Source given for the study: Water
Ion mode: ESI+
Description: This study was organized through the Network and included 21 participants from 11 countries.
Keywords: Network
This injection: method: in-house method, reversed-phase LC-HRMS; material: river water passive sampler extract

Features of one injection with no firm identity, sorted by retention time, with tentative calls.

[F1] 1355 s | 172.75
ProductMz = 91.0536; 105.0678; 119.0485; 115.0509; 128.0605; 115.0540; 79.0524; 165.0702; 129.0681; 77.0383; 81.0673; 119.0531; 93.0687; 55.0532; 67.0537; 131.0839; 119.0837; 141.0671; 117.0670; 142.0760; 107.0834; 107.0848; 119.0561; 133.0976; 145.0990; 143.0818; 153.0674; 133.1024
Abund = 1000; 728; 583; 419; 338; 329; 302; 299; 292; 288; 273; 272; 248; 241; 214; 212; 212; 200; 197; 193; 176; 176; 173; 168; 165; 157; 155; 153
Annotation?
No formula scored well. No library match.

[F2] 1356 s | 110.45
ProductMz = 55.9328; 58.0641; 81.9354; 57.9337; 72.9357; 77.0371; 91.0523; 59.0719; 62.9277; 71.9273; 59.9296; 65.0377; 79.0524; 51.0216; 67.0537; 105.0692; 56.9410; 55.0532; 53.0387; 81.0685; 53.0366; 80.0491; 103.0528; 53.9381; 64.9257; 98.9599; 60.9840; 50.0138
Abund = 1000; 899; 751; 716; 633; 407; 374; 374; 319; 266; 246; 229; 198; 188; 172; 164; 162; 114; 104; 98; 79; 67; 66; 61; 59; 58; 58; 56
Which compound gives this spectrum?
No formula scored well. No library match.

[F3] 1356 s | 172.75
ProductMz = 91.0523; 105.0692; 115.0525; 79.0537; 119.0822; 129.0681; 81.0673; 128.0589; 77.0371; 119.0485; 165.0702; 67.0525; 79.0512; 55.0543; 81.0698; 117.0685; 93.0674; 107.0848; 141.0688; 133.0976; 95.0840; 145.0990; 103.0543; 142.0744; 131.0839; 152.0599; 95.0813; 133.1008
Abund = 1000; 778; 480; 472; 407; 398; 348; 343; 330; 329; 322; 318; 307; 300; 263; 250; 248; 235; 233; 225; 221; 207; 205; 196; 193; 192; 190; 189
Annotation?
No formula scored well. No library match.

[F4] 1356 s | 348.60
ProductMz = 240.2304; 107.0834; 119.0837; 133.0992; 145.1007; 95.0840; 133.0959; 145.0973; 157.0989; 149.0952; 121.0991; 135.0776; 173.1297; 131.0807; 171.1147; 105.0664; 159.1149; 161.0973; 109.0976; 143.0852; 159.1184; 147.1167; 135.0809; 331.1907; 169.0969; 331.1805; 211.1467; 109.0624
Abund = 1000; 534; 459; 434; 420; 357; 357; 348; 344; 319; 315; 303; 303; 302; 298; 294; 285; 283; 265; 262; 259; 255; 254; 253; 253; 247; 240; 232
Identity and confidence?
By mass alone: 147.1167 C11H15+, 135.0809 C9H11O+, 105.0664 C3H9N2O2+. No formula scored well. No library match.

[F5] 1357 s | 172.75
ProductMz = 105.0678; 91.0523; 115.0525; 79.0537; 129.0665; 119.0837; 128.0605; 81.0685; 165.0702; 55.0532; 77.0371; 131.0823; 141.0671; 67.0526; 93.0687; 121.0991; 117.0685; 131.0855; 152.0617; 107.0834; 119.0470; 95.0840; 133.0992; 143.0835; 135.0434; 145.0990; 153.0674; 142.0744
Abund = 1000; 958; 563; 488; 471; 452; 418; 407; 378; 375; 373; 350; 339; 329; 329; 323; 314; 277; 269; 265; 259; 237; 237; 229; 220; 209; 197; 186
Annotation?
No formula scored well. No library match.

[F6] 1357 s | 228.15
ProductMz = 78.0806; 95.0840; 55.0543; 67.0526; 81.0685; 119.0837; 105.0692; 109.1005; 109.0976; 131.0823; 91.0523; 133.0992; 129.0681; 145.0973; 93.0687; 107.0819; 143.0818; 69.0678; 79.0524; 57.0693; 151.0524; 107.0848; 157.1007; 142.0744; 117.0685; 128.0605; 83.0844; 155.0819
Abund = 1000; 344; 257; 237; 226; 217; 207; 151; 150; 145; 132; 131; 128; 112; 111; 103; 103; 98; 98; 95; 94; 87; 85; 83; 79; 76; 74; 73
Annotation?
By mass alone: 107.0819 C3H11N2O2+, 55.0543 C4H7+. No formula scored well. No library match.

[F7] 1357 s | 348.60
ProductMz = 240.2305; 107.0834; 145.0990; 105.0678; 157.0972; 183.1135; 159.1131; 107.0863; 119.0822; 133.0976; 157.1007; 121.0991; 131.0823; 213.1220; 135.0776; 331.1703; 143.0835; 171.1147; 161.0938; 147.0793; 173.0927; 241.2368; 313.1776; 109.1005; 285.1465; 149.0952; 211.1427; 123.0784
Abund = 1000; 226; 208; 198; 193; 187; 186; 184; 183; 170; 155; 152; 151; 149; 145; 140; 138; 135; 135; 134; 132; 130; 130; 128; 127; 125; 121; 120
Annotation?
No formula scored well. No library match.

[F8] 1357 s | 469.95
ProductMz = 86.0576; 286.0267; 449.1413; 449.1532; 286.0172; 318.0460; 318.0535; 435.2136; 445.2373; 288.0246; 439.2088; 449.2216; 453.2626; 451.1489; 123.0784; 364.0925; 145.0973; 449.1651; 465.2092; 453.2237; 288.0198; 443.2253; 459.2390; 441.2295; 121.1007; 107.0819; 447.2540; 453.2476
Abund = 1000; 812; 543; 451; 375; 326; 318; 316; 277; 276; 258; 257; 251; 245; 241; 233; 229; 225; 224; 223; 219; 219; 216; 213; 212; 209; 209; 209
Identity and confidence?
By mass alone: 107.0819 C3H11N2O2+. No formula scored well. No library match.

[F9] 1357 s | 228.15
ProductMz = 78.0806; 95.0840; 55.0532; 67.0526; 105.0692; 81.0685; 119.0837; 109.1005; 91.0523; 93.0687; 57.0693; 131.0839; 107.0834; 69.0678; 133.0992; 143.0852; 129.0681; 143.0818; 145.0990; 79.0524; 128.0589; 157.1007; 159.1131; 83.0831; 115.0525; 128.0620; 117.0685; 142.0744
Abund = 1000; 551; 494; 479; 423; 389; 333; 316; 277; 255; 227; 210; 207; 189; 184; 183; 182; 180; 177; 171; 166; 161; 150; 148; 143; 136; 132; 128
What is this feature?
No formula scored well. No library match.

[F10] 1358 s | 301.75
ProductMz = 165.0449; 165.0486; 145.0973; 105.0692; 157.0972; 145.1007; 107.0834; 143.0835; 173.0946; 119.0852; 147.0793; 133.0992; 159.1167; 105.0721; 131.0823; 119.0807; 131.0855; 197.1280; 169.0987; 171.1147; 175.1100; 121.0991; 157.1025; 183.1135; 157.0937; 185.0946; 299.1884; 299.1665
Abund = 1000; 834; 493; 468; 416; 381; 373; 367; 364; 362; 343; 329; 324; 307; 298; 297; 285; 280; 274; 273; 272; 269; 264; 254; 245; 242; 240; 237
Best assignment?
No formula scored well. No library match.

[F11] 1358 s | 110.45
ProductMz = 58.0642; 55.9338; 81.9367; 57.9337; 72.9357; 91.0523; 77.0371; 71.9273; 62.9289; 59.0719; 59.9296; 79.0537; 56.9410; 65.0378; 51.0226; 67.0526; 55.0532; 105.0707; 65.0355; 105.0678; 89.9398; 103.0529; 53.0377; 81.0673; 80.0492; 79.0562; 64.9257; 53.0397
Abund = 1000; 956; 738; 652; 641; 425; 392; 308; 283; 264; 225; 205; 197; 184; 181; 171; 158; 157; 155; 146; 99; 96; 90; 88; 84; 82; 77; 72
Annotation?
No formula scored well. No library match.

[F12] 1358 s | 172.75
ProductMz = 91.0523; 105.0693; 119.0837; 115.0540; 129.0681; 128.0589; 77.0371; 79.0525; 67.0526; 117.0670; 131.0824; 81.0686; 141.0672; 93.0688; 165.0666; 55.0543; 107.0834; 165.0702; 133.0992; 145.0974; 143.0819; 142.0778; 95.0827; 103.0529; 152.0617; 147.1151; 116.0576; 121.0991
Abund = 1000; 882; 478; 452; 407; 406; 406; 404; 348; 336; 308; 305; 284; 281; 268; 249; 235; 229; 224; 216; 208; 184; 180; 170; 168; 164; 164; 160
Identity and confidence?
No formula scored well. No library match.

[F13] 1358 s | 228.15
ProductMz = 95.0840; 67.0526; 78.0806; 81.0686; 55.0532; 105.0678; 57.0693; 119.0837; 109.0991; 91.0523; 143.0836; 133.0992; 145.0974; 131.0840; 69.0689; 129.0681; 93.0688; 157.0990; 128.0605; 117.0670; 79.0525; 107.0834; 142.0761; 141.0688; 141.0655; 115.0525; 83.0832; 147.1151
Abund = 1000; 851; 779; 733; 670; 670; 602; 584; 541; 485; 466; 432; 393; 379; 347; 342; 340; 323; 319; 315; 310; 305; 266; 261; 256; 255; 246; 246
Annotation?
No formula scored well. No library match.

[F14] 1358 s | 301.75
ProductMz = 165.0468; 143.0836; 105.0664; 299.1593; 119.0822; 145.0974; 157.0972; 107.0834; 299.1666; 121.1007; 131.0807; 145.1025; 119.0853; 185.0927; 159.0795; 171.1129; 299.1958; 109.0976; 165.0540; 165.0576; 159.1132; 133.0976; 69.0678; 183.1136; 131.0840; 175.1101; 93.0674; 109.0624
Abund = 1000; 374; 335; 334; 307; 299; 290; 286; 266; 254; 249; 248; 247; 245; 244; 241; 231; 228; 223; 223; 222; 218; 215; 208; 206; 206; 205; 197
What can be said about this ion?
No formula scored well. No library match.

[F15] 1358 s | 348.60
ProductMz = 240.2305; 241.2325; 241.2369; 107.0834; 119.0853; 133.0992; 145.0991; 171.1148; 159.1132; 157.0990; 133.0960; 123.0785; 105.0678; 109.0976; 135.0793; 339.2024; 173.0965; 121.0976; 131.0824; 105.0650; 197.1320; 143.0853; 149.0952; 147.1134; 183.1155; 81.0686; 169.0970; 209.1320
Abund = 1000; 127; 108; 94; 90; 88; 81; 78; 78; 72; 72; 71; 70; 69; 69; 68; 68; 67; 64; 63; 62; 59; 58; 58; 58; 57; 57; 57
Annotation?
By mass alone: 147.1134 C6H15N2O2+, 121.0976 C4H13N2O2+, 119.0853 C9H11+. No formula scored well. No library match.

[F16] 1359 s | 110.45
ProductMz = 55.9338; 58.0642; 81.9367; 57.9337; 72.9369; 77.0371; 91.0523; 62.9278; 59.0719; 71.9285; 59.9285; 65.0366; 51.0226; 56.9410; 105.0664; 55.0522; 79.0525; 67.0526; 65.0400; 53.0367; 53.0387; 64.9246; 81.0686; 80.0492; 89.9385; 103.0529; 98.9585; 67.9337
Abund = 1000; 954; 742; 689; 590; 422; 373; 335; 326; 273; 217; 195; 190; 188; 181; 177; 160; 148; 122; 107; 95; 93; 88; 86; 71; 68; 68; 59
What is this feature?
No formula scored well. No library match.

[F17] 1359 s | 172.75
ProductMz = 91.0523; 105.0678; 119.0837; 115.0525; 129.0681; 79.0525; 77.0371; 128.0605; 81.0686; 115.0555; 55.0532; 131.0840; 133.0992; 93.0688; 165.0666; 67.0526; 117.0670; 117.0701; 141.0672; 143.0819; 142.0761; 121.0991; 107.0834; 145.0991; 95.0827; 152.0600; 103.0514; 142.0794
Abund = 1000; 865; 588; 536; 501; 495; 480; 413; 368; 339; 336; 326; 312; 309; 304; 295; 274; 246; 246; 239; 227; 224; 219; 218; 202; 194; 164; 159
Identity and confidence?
No formula scored well. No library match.

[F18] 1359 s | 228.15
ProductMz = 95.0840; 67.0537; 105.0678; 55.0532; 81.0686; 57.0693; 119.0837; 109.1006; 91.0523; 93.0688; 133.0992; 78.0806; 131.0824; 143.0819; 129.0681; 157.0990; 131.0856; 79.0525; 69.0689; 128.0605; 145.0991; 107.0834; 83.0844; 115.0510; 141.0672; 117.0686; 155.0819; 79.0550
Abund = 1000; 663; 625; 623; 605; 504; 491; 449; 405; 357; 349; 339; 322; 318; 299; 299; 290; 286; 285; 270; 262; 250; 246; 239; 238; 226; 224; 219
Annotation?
No formula scored well. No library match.

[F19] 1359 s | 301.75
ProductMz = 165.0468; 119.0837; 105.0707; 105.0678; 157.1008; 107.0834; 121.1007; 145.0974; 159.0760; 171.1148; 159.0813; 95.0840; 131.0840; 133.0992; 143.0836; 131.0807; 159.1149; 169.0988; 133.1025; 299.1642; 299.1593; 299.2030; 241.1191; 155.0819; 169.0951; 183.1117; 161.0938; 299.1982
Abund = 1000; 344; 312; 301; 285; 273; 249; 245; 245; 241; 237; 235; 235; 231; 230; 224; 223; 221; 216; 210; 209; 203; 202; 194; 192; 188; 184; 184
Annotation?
No formula scored well. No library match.
